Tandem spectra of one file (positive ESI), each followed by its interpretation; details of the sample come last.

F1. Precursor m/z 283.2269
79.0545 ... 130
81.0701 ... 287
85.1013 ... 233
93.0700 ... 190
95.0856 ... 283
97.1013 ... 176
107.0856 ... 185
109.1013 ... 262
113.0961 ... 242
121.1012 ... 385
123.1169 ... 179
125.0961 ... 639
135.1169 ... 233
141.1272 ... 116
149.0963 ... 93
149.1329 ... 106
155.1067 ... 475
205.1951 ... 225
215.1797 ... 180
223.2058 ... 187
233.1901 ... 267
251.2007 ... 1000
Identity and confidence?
A weak lead: FA 16:2;O methyl ester, C17H30O3, [M+H]+. Elutes at 641 s.

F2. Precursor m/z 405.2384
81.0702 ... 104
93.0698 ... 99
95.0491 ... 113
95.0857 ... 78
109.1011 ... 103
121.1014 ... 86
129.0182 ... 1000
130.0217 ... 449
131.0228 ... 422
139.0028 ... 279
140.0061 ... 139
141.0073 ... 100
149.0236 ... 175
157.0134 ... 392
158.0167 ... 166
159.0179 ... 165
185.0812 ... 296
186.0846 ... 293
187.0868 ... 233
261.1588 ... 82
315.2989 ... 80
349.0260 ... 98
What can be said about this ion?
By mass alone: 157.0134 C6H5O5+, 129.0182 C5H5O4+, 121.1014 C9H13+, 109.1011 C8H13+, 95.0857 C7H11+, 95.0491 C6H7O+, 93.0698 C7H9+, 81.0702 C6H9+. Elutes at 644 s.

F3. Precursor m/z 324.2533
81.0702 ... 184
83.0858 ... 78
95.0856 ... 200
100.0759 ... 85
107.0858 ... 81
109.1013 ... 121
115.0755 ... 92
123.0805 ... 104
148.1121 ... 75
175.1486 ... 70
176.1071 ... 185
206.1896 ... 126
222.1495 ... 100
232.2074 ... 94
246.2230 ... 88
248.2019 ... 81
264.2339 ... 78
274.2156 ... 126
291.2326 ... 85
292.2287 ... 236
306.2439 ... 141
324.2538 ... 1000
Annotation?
Ion formula C19H34NO3+; adduct and structure open. Elutes at 646 s.

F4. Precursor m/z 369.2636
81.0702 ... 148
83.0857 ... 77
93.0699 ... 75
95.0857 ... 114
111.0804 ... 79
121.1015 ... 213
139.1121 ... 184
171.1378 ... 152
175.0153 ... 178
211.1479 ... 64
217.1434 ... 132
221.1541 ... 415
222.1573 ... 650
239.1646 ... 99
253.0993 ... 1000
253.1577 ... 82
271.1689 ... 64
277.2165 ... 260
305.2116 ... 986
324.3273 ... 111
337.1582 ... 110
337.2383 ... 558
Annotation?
Ion C21H37O5+, likely [M+H]+ of C21H36O5; structure open. Elutes at 647 s.

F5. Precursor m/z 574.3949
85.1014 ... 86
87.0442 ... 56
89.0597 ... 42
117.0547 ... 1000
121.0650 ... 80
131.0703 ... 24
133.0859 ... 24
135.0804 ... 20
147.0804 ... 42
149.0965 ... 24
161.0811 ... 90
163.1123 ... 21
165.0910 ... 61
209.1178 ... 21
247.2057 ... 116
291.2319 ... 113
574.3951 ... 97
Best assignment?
[M+NH4]+ of C30H52O9; a weak lead is CCCCCCCCCc1ccc(OCCOCCOCCOCCOCCOCCOCC(=O)OC)cc1 or something close to it. Class: Phenol ethers. Elutes at 649 s.
Ranked candidates for C30H52O9 [M+NH4]+: 41% CCCCCCCCCc1ccc(OCCOCCOCCOCCOCCOCCOCC(=O)OC)cc1 | 19% CCCCCCCCCc1ccc(OCCOCCOCCOCCOCCOCCOCCC(=O)O)cc1 | 40% something else

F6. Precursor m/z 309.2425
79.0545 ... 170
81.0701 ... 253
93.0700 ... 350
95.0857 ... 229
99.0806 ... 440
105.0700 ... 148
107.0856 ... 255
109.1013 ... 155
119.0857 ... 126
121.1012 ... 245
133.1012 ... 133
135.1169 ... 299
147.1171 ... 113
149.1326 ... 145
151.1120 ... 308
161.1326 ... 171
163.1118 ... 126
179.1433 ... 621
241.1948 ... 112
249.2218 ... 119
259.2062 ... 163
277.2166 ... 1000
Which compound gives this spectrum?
A weak lead: FA 18:3;O methyl ester, C19H32O3, [M+H]+. Elutes at 650 s.

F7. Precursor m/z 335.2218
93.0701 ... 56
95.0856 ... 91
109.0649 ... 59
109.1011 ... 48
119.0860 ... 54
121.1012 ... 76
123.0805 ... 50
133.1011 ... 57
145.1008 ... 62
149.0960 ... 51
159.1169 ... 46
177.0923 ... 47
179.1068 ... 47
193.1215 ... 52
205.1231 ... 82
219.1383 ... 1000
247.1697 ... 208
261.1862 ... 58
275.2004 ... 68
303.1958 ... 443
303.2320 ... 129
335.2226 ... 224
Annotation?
Ion C20H31O4+, likely [M+H]+ of C20H30O4; structure open. Elutes at 651 s.

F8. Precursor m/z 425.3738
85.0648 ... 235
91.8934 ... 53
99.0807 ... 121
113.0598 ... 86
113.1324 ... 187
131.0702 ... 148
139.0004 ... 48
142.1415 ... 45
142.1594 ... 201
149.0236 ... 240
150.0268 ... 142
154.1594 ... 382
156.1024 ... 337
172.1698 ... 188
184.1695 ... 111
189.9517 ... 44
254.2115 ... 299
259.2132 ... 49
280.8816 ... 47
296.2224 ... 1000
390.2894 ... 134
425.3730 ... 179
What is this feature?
Ranked ion formulas (unconfirmed): C25H49N2O3+, score 0.74. If right, neutral C25H48N2O3, [M+H]+. By mass alone: 172.1698 C10H22NO+, 156.1024 C8H14NO2+, 154.1594 C10H20N+, 142.1594 C9H20N+, 131.0702 C6H11O3+, 113.1324 C8H17+, 99.0807 C6H11O+, 85.0648 C5H9O+. Elutes at 664 s.

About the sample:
Source given for the study: Ocean Environmental Samples
Instrument: Q Exactive
Method: Q Exactive LC-MS
Dataset: 220420 PlumesBlooms EnvMetabOrbi
Keywords: Ocean
